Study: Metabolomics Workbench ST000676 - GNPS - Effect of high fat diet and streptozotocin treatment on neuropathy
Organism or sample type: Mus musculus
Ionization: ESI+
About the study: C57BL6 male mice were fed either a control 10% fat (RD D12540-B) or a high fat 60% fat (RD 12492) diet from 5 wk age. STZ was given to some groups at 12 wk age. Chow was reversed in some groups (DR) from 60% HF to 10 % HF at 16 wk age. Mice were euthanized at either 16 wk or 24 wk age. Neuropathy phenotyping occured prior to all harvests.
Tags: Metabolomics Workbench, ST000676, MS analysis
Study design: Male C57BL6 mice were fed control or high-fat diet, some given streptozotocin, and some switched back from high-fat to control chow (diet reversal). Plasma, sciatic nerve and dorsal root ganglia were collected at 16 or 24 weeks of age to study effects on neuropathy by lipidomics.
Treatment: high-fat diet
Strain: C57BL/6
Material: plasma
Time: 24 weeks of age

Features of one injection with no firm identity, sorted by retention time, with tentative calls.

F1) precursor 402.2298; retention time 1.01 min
[133.064, 100] = C9H9O+, [171.115, 2], [235.131, 10], [251.127, 77] = C14H19O4+, [367.188, 3], [385.197, 36], [402.226, 12] = precursor
Identity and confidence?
Tentative composition C23H32NO5+.

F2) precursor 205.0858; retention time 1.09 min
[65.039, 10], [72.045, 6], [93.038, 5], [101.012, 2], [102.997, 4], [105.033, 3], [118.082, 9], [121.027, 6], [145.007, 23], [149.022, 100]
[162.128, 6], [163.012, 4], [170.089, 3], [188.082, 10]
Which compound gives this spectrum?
Composition C12H13O3+; not identified further. This scan alone may not settle the call.

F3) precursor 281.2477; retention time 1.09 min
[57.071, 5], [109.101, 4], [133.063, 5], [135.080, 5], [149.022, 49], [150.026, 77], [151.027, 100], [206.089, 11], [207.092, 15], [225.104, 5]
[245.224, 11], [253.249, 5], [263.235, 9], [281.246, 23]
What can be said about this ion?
Tentative composition C18H33O2+. This ion alone may not settle the call. Some main peaks are unassigned, so the spectrum may be mixed.

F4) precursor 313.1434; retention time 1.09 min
[59.062, 3], [91.054, 72] = C7H7+, [110.057, 4], [149.023, 100] = C8H5O3+, [159.078, 9], [161.126, 4], [185.133, 3], [205.086, 37] = C12H13O3+, [215.141, 14], [239.071, 10] = C15H11O3+ loss of C4H10O
[253.206, 4], [295.175, 5], [295.234, 4], [313.142, 77] = precursor
What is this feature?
Tentative composition C19H21O4+. This ion alone may not settle the call.

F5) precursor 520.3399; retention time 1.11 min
[86.097, 3], [124.999, 5] = C2H6O4P+, [184.072, 100] = C5H15NO4P+, [502.330, 14] = C26H49NO6P+ loss of H2O, [503.232, 2], [518.686, 2], [520.339, 92] = precursor
Which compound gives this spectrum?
C26H51NO7P+; most likely C26H50NO7P as [M+H]+. No structure assigned. Class: Glycerophospholipids.

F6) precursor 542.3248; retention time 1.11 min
[86.097, 1], [104.106, 3] = C5H14NO+, [124.999, 1], [146.980, 5], [184.073, 12], [337.273, 6], [359.255, 1] = C21H36NaO3+, [483.247, 19] = C23H41NaO7P+ loss of C3H9N, [524.313, 5] = C26H48NNaO6P+ loss of H2O, [525.179, 1]
[542.323, 100] = precursor
Which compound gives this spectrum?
Probably LPC 18:2, C26H50NO7P, as [M+Na]+. This ion alone may not settle the call.

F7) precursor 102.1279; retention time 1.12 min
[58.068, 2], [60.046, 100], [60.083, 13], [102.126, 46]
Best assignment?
Tentative composition C6H16N+.

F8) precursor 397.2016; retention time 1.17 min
[101.024, 3] = C4H5O3+, [107.085, 7] = C8H11+, [119.085, 18] = C9H11+, [133.064, 13] = C9H9O+, [135.080, 24] = C9H11O+, [149.095, 4] = C10H13O+, [157.100, 3], [161.096, 3] = C11H13O+, [171.114, 3], [199.112, 5] = C14H15O+
[207.102, 26] = C12H15O3+, [217.124, 3], [263.128, 32] = C15H19O4+, [397.203, 100] = precursor
Annotation?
Tentative composition C24H29O5+.
Chance of each structure for C24H30O6 [M+H-H2O]+: Dimethyldibenzylidene sorbitol, Cc1ccc(C2OC3COC(c4ccc(C)c(C)c4)OC3C(C(O)CO)O2)cc1C 0.10; Cc1cc(C)cc(C2OC3COC(c4cc(C)cc(C)c4)OC3C(C(O)CO)O2)c1 0.03; something else 0.87

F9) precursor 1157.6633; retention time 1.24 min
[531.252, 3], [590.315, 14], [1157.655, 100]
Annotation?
Tentative composition C60H100N2NaO14P2+. This ion alone may not settle the call.

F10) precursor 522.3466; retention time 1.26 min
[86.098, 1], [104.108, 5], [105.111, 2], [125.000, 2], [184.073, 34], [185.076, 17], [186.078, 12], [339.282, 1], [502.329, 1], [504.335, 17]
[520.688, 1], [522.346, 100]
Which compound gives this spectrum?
Tentative composition C26H51NO7P+. The selected precursor is its M+2 isotope peak.

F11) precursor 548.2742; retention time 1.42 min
[104.106, 4], [105.110, 2], [125.000, 4], [184.073, 100], [185.075, 38], [186.077, 25], [385.278, 2], [487.224, 10] = C25H37NaO6P+ loss of C2H7NO, [505.229, 53] = C25H39NaO7P+ loss of C2H5N, [530.347, 22]
[546.613, 3], [548.269, 50] = precursor
Annotation?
Composition C27H44NNaO7P+; not identified further. Class: Glycerophospholipids. This scan alone may not settle the call.

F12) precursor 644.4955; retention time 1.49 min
[89.060, 2] = C4H9O2+, [133.084, 5], [177.111, 3] = C8H17O4+, [221.137, 1] = C10H21O5+, [265.163, 1], [345.209, 1], [371.228, 1] = C16H35O9+, [415.256, 1], [437.201, 1], [459.280, 24] = C20H43O11+
[528.278, 1], [584.305, 3], [627.468, 3] = C32H67O11+ loss of NH3, [644.496, 100] = precursor
Identity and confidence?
[M+NH4]+ of C32H66O11; a weak lead is CCCCCCCCCCCCOCCOCCOCCOCCOCCOCCOCCOCCOCCOCCO or something close to it.
Chance of each structure for C32H66O11 [M+NH4]+: CCCCCCCCCCCCOCCOCCOCCOCCOCCOCCOCCOCCOCCOCCO 0.35; CCCCCCCCCCC(C)OCCOCCOCCOCCOCCOCCOCCOCCOCCOCCO (in silico) 0.03; something else 0.62

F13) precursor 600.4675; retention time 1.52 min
[89.060, 3] = C4H9O2+, [133.086, 7] = C6H13O3+, [177.112, 4] = C8H17O4+, [221.140, 1], [327.201, 1], [371.232, 2], [415.255, 31] = C18H39O10+, [437.205, 3], [459.250, 6], [518.323, 17]
[540.304, 1], [583.442, 4] = C30H63O10+ loss of NH3, [598.554, 1], [600.469, 100] = precursor
What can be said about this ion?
[M+NH4]+ of C30H62O10; a weak lead is Polidocanol, CCCCCCCCCCCCOCCOCCOCCOCCOCCOCCOCCOCCOCCO or something close to it.
Chance of each structure for C30H62O10 [M+NH4]+: Polidocanol, CCCCCCCCCCCCOCCOCCOCCOCCOCCOCCOCCOCCOCCO 0.66; CCCCCCCCCCC(C)OCCOCCOCCOCCOCCOCCOCCOCCOCCO (in silico) 0.03; something else 0.31

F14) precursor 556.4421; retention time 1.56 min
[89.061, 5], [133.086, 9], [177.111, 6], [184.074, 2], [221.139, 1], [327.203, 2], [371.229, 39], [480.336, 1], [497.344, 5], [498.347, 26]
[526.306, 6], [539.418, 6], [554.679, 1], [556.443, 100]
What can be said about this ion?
Composition C28H62NO9+; not identified further. This scan alone may not settle the call.

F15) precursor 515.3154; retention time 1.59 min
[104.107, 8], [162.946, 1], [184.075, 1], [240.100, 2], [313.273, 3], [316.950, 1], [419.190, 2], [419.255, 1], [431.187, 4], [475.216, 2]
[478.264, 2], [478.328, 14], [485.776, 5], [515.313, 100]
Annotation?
Small ions: 104.107 C5H14NO+. Often a marker: 104.107 (choline); isomers are possible.

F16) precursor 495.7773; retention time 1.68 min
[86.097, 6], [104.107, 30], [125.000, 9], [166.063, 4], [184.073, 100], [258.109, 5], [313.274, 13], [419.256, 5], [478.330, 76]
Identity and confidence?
Small ions: 104.107 C5H14NO+, 86.097 C5H12N+. Often a marker: 104.107 (choline); isomers are possible.

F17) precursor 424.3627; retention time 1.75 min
[89.060, 13], [133.085, 21], [151.094, 2], [177.113, 7], [195.123, 3], [239.149, 100] = C10H23O6+, [407.252, 4], [407.338, 50] = C22H47O6+ loss of NH3, [424.364, 84] = precursor
Annotation?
Likely Laureth-5, CCCCCCCCCCCCOCCOCCOCCOCCOCCO or a close isomer (C22H46O6, [M+NH4]+).
Chance of each structure for C22H46O6 [M+NH4]+: Laureth-5, CCCCCCCCCCCCOCCOCCOCCOCCOCCO 0.78; CCCCCCCCCCC(C)OCCOCCOCCOCCOCCO 0.04; something else 0.18

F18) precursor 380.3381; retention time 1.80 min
[89.061, 16], [102.128, 6], [133.085, 16], [151.097, 4] = C6H15O4+, [177.112, 6], [195.122, 100] = C8H19O5+, [363.310, 82] = C20H43O5+ loss of NH3, [380.338, 55] = precursor
Which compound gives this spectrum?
Likely 3,6,9,12-Tetraoxatetracosan-1-ol, CCCCCCCCCCCCOCCOCCOCCOCCO or a close isomer (C20H42O5, [M+NH4]+). Class: Organooxygen compounds.
Chance of each structure for C20H42O5 [M+NH4]+: 3,6,9,12-Tetraoxatetracosan-1-ol, CCCCCCCCCCCCOCCOCCOCCOCCO 0.79; 2-[2-[2-[2-(3-methylundecoxy)ethoxy]ethoxy]ethoxy]ethanol, CCCCCCCCC(C)CCOCCOCCOCCOCCO 0.04; something else 0.17

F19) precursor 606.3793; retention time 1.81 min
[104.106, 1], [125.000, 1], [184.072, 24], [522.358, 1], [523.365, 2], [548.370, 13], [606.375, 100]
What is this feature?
Formula candidates: C37H52NO6+ (94% of fragment height); C30H57NO9P+ (100% of fragment height).

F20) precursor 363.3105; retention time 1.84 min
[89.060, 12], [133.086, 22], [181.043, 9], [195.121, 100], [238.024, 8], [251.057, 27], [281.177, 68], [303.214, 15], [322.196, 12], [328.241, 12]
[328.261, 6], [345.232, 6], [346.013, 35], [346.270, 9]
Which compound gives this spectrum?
Small ions: 133.086 C6H13O3+, 89.060 C4H9O2+. Often a marker: 133.086 (polyethylene glycol unit); isomers are possible.

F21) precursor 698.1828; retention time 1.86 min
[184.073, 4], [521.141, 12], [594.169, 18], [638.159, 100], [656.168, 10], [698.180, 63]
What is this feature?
Precursor loses C2H2O to 656.168, C2H4O2 to 638.159.

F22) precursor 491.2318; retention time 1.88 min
[117.010, 4], [147.020, 3], [165.031, 7] = C5H10O4P+, [183.042, 14], [229.002, 37] = C5H11O6P2+, [379.108, 9] = C15H25O7P2+, [417.156, 2], [435.171, 100] = C19H33O7P2+ loss of C4H8, [491.231, 25] = precursor
Best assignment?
Tentative composition C23H41O7P2+. Class: Benzene and substituted derivatives.

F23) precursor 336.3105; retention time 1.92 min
[89.061, 19], [133.085, 9], [151.096, 100] = C6H15O4+, [169.160, 4], [319.286, 42], [336.312, 36] = precursor
Which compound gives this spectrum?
[M+NH4]+ of C18H38O4; a weak lead is Triethylene Glycol Monododecyl Ether, CCCCCCCCCCCCOCCOCCOCCO or something close to it. Class: Organooxygen compounds. This scan alone may not settle the call.
Chance of each structure for C18H38O4 [M+NH4]+: Triethylene Glycol Monododecyl Ether, CCCCCCCCCCCCOCCOCCOCCO 0.65; 2-[2-[2-(10-methylundecoxy)ethoxy]ethoxy]ethanol, CC(C)CCCCCCCCCOCCOCCOCCO 0.05; 2-[2-[2-(3-methylundecoxy)ethoxy]ethoxy]ethanol, CCCCCCCCC(C)CCOCCOCCOCCO 0.04; 2-[2-[2-(9-methylundecoxy)ethoxy]ethoxy]ethanol, CCC(C)CCCCCCCCOCCOCCOCCO 0.03; something else 0.23

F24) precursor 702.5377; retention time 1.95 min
[89.060, 1] = C4H9O2+, [133.085, 3] = C6H13O3+, [177.112, 2] = C8H17O4+, [184.072, 3] = C9H12O4+•, [221.138, 1] = C10H21O5+, [459.282, 1] = C20H43O11+, [503.306, 15] = C22H47O12+, [519.366, 1], [532.335, 1], [642.305, 1]
[643.363, 1], [684.414, 1], [685.505, 2] = C35H73O12+ loss of NH3, [702.537, 100] = precursor
What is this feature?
Tentative composition C35H76NO12+.
Chance of each structure for C35H72O12 [M+NH4]+: CCCCCCCCCCCCCOCCOCCOCCOCCOCCOCCOCCOCCOCCOCCOCCO 0.13; CCCCCCCCCCCC(C)OCCOCCOCCOCCOCCOCCOCCOCCOCCOCCOCCO (in silico) 0.08; something else 0.79

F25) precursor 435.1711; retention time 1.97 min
[82.989, 1], [83.049, 2], [117.010, 5], [135.021, 1], [147.018, 4], [159.022, 3], [165.032, 10], [183.042, 16], [215.080, 2], [228.286, 1]
[229.003, 40] = C5H11O6P2+, [379.111, 9], [417.157, 2] = C19H31O6P2+ loss of H2O, [435.169, 100] = precursor
Annotation?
C19H33O7P2+; most likely C19H32O7P2 as [M+H]+. No structure assigned.
Chance of each structure for C19H32O7P2 [M+H]+: CC(C)(C)c1ccc(OP2OCC(CO)(COP(O)O)CO2)c(C(C)(C)C)c1 (in silico) 0.18; something else 0.82

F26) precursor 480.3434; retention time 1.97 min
[104.107, 5] = C5H14NO+, [125.001, 3], [155.008, 3], [181.027, 5] = C5H10O5P+, [184.074, 7], [223.063, 3], [240.098, 5] = C8H19NO5P+, [265.256, 3], [281.048, 3], [308.299, 7]
[339.290, 100] = C21H39O3+, [419.255, 8], [462.299, 37], [478.814, 3]
Which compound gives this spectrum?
Composition C24H51NO6P+; not identified further. This scan alone may not settle the call.

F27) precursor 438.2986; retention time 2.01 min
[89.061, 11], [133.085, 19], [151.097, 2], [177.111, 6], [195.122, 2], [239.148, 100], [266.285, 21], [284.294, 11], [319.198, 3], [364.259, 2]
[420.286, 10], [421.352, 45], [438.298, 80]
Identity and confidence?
Tentative composition C21H45NO6P+.

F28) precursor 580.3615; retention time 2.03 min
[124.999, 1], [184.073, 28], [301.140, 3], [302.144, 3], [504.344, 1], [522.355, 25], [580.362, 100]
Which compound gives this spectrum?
Formula candidates: C28H55NO9P+ (100% of fragment height). Top candidate: [M+H]+ of C28H54NO9P. If C28H55NO9P+: fragment formulas: 522.355 C26H53NO7P+, 504.344 C26H51NO6P+, 301.140 C11H26O7P+, 184.073 C5H15NO4P+.

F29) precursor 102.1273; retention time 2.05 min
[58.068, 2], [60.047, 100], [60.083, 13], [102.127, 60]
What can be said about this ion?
Tentative composition C6H16N+.
